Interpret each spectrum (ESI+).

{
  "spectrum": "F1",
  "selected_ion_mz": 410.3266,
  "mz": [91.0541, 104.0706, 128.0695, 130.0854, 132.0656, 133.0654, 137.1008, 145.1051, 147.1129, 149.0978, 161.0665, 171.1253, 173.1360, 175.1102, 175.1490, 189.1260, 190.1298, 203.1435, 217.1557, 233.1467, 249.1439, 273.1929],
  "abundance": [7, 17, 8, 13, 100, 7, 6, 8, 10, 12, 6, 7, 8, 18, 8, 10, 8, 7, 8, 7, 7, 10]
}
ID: Tentative composition C24H44NO4+. (p = 0.84). tR 9.1 min.
Peaks: 203.1435 = C14H19O+; 189.1260 = C13H17O+; 175.1490 = C13H19+; 175.1102 = C12H15O+; 133.0654 = C9H9O+; 132.0656 = C5H10NO3+; 130.0854 = C6H12NO2+; 128.0695 = C6H10NO2+; 104.0706 = C4H10NO2+; 91.0541 = C7H7+

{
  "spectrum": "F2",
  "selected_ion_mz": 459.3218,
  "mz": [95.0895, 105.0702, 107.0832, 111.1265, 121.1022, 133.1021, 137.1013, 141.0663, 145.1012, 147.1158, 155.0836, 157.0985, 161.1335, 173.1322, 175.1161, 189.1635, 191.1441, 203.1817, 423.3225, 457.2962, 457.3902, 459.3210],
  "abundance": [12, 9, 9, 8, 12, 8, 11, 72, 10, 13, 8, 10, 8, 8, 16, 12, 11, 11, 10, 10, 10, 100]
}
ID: Tentative composition C27H43N2O4+. This scan alone may not settle the call. (p = 0.77). tR 8.9 min.
Peaks: 459.3210 = C27H43N2O4+ (precursor); 191.1441 = C13H19O+; 189.1635 = C14H21+; 173.1322 = C13H17+; 161.1335 = C12H17+; 147.1158 = C11H15+; 145.1012 = C11H13+; 141.0663 = C6H9N2O2+; 133.1021 = C10H13+; 121.1022 = C9H13+; 105.0702 = C8H9+

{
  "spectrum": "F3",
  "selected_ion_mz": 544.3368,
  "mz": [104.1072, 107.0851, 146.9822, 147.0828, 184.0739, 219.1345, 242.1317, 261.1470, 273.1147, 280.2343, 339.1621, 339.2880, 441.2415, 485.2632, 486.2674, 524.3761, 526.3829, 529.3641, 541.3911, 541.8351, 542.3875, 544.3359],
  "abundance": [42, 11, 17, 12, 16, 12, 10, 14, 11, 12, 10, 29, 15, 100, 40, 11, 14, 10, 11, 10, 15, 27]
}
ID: Tentative composition C26H52NNaO7P+. Likely class: Glycerophospholipids. (p = 0.58). tR 9.4 min.
Peaks: 544.3359 = C26H52NNaO7P+ (precursor); 485.2632 = C23H43NaO7P+ (loss of C3H9N); 219.1345 = C12H20NaO2+; 146.9822 = C2H5NaO4P+; 107.0851 = C8H11+; 104.1072 = C5H14NO+

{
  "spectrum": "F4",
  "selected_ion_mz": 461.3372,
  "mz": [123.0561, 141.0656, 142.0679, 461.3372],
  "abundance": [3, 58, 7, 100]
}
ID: Tentative composition C27H45N2O4+. This scan alone may not settle the call. (p = 0.72). tR 9.1 min.
Peaks: 461.3372 = C27H45N2O4+ (precursor); 141.0656 = C6H9N2O2+; 123.0561 = C6H7N2O+

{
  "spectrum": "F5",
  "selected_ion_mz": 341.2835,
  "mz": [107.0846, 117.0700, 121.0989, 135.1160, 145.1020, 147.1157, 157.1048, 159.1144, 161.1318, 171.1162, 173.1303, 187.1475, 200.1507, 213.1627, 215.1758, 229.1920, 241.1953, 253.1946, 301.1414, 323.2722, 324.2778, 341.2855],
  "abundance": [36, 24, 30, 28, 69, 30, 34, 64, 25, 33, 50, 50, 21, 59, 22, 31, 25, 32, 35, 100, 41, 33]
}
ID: C24H37O+; most likely C24H40O3 as [M+H-2H2O]+. No structure assigned. (p = 0.82). tR 9.9 min.
Ranked candidates for C24H40O3 [M+H-2H2O]+: CC(CCC=O)C1CCC2C3C(O)CC4CCCCC4(C)C3CC(O)C12C, p=0.14; CC(CCCO)C1CCC2=C3CCC4CC(O)CCC4(C)C3CC(O)C21C, p=0.10; C=CCC(C)C1CCC2C3C(O)CC4CC(O)CCC4(C)C3CC(O)C12C (in silico), p=0.10; CC(=O)CC(C)C1CCC2C3C(O)CC4CC(O)CCC4(C)C3CCC12C, p=0.03; not listed, p=0.63
Peaks: 341.2855 = C24H37O+ (precursor); 323.2722 = C24H35+ (loss of H2O); 253.1946 = C19H25+ (loss of C5H12O); 241.1953 = C18H25+; 213.1627 = C16H21+; 187.1475 = C14H19+; 171.1162 = C13H15+; 161.1318 = C12H17+; 147.1157 = C11H15+; 145.1020 = C11H13+; 135.1160 = C10H15+; 117.0700 = C9H9+; 107.0846 = C8H11+

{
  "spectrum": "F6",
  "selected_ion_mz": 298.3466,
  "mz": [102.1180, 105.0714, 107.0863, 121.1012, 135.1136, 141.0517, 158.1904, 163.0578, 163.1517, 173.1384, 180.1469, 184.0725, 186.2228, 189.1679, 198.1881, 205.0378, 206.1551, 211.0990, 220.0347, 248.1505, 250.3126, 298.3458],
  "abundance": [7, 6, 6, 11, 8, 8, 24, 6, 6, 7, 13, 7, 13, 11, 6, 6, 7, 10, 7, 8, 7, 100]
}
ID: Tentative composition C20H44N+. tR 9.5 min.

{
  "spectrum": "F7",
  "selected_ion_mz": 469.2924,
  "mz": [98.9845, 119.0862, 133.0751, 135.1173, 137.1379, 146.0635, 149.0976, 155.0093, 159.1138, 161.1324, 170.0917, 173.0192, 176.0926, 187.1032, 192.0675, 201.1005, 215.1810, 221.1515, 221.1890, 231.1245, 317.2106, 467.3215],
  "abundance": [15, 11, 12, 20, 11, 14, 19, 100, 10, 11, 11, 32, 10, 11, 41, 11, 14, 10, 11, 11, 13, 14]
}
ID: Tentatively the lipid LPG O-16:1 (C22H45O8P, [M+H]+). This scan alone may not settle the call. (p = 0.65). tR 9.8 min.
Peaks: 317.2106 = C20H29O3+; 221.1890 = C15H25O+; 221.1515 = C14H21O2+; 215.1810 = C16H23+; 173.0192 = C3H10O6P+; 161.1324 = C12H17+; 155.0093 = C3H8O5P+; 135.1173 = C10H15+; 119.0862 = C9H11+; 98.9845 = H4O4P+

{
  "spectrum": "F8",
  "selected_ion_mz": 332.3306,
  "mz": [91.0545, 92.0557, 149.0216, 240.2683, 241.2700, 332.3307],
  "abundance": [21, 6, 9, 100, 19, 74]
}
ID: [M]+ of C23H42N; a weak lead is Benzyl-dimethyl-tetradecylammonium, CCCCCCCCCCCCCC[N+](C)(C)Cc1ccccc1 or something close to it. Likely class: Benzene and substituted derivatives. This scan alone may not settle the call. (p = 0.52). tR 9.8 min.
Ranked candidates: Benzyl-dimethyl-tetradecylammonium, CCCCCCCCCCCCCC[N+](C)(C)Cc1ccccc1 as [M]+, p=0.52; Piptamine(antibiotic), CCCCCCCCCCCCCCCN(C)Cc1ccccc1 as [M+H]+, p=0.03; N-benzylhexadecan-1-amine, CCCCCCCCCCCCCCCCNCc1ccccc1 as [M+H]+, p=0.03; not listed, p=0.42
Peaks: 332.3307 = C23H42N+ (precursor); 240.2683 = C16H34N+ (loss of C7H8); 91.0545 = C7H7+

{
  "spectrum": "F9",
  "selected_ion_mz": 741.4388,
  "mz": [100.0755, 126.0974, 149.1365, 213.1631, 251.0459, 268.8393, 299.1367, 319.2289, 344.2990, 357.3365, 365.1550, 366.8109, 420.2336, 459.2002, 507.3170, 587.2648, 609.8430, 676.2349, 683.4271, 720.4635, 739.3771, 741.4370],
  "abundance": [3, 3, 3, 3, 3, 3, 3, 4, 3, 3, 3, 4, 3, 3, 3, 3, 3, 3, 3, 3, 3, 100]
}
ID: Tentative composition C37H66NaO13+. Another ion of the same compound would help confirm this. tR 10.1 min.

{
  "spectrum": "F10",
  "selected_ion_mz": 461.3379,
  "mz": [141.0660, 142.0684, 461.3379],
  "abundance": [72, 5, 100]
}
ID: Tentative composition C27H45N2O4+. (p = 0.51). tR 9.1 min.
Peaks: 461.3379 = C27H45N2O4+ (precursor); 141.0660 = C6H9N2O2+

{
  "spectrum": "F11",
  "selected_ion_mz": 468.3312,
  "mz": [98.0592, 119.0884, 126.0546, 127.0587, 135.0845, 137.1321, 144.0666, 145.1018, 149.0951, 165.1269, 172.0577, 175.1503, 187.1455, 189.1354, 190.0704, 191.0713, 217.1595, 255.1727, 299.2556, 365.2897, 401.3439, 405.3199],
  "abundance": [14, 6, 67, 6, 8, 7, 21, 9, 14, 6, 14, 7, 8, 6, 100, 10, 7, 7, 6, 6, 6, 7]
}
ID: Tentative composition C26H46NO6+. (p = 0.80). tR 9.0 min.
Peaks: 365.2897 = C19H41O6+; 299.2556 = C18H35O3+; 255.1727 = C18H23O+; 217.1595 = C15H21O+; 190.0704 = C7H12NO5+; 165.1269 = C11H17O+; 149.0951 = C10H13O+; 145.1018 = C11H13+; 144.0666 = C6H10NO3+; 137.1321 = C10H17+; 126.0546 = C6H8NO2+; 98.0592 = C5H8NO+

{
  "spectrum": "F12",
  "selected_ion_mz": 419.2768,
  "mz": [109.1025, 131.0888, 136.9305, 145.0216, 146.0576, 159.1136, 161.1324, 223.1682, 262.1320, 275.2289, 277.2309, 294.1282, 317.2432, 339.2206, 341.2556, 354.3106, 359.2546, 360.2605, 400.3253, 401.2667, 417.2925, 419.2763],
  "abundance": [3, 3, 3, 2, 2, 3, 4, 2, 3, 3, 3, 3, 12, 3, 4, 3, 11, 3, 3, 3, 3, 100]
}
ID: Tentative composition C25H39O5+. This scan alone may not settle the call. tR 9.4 min.

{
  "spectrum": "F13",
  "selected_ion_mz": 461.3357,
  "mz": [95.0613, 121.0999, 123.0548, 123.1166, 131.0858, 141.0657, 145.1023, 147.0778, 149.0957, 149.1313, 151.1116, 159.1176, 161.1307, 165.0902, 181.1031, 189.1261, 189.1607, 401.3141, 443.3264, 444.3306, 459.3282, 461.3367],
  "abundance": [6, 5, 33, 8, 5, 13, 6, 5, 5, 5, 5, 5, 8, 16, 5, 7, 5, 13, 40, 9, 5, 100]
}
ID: Tentative composition C27H45N2O4+. This scan alone may not settle the call. (p = 0.74). tR 9.0 min.
Peaks: 461.3367 = C27H45N2O4+ (precursor); 443.3264 = C27H43N2O3+ (loss of H2O); 401.3141 = C25H41N2O2+ (loss of C2H4O2); 189.1607 = C9H21N2O2+; 189.1261 = C13H17O+; 165.0902 = C10H13O2+; 161.1307 = C12H17+; 159.1176 = C12H15+; 151.1116 = C10H15O+; 149.1313 = C11H17+; 149.0957 = C10H13O+; 145.1023 = C11H13+; 141.0657 = C6H9N2O2+; 131.0858 = C10H11+; 123.1166 = C9H15+; 123.0548 = C6H7N2O+; 121.0999 = C9H13+; 95.0613 = C5H7N2+

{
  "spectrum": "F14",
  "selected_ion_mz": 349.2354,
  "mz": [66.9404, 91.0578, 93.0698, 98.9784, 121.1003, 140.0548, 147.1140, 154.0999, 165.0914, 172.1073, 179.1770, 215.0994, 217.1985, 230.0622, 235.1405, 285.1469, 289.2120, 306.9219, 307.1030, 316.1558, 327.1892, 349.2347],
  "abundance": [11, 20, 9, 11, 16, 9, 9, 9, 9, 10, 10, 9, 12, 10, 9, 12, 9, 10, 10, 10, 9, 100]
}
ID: Tentative composition C21H33O4+. This scan alone may not settle the call. tR 9.0 min.

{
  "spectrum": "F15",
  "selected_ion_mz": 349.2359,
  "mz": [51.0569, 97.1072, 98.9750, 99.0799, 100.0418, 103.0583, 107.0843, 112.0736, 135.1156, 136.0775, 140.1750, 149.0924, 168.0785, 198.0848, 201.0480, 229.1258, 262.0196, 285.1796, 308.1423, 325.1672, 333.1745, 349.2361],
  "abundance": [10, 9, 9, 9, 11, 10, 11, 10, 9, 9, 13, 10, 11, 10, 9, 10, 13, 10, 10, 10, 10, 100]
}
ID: Tentative composition C21H33O4+. This scan alone may not settle the call. tR 9.1 min.

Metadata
Organisms in the study include: Homo sapiens, Rattus norvegicus
MS platform: maXis
Preparation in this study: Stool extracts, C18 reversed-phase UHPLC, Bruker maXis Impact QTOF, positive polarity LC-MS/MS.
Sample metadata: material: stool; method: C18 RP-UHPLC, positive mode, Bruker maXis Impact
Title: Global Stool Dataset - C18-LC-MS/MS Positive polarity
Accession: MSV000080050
